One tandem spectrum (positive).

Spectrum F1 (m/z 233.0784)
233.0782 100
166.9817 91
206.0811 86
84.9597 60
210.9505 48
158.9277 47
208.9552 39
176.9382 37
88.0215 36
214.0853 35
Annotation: Ion formula C11H14NaO4+; adduct and structure open. Another ion of the same compound would help confirm this. Some main peaks are unassigned, so the spectrum may be mixed. RT 1.4 min.

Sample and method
Organism or sample type: Mus musculus
Acquired on: Q Exactive
Study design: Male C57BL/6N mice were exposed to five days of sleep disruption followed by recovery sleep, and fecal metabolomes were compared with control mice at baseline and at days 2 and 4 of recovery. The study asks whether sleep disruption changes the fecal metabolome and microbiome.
Strain: C57BL/6N
Run type: standard
Method: C18 UHPLC, Q Exactive, positive mode
Material: feces
Study: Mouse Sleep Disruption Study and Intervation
Keywords: Sleep Disruption
MassIVE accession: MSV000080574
